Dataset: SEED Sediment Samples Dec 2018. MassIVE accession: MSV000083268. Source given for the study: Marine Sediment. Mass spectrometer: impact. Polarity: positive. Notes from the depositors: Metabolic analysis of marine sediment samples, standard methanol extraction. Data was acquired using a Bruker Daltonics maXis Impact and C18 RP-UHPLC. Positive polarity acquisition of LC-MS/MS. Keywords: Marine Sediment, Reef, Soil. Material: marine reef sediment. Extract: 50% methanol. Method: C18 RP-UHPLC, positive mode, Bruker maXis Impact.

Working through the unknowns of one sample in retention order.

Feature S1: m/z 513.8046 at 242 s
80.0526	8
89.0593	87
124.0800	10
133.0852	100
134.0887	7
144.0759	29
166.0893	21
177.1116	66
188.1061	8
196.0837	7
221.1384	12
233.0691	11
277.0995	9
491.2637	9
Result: By mass alone: 89.0593 C4H9O2+.

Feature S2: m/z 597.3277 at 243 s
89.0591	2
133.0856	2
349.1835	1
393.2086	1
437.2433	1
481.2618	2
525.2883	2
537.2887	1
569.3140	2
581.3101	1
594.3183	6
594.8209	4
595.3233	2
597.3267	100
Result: By mass alone: 133.0856 C6H13O3+, 89.0591 C4H9O2+.

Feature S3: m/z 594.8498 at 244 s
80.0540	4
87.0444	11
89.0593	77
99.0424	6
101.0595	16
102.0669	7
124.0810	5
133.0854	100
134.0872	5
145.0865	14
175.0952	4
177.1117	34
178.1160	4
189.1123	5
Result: By mass alone: 133.0854 C6H13O3+, 101.0595 C5H9O2+, 89.0593 C4H9O2+, 87.0444 C4H7O2+.

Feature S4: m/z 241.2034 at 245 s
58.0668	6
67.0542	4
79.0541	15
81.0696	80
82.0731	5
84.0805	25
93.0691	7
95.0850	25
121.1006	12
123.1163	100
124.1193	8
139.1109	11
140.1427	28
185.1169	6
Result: By mass alone: 140.1427 C9H18N+, 84.0805 C5H10N+.

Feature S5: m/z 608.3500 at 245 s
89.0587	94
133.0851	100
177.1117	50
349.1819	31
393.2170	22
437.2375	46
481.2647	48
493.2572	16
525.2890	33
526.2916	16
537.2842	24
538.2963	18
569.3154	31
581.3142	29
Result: Ion formula probably C25H54NO15+. The call may need more than this one scan.
Peak assignments: 525.2890: C24H45O12+ (CH9NO3 lost) | 481.2647: C22H41O11+ (C3H13NO4 lost) | 177.1117: C8H17O4+ | 133.0851: C6H13O3+ | 89.0587: C4H9O2+

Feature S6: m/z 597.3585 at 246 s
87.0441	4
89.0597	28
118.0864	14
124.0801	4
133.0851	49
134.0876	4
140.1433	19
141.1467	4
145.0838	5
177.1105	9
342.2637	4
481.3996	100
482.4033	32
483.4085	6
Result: By mass alone: 140.1433 C9H18N+, 118.0864 C5H12NO2+, 89.0597 C4H9O2+.

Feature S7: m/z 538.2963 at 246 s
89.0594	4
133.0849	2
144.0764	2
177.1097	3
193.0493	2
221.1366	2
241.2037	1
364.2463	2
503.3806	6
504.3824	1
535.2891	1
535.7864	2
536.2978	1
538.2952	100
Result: By mass alone: 144.0764 C5H10N3O2+, 89.0594 C4H9O2+.

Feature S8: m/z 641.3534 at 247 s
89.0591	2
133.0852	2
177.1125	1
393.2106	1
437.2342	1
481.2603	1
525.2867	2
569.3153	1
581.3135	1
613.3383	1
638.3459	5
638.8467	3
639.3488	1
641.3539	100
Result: By mass alone: 89.0591 C4H9O2+.
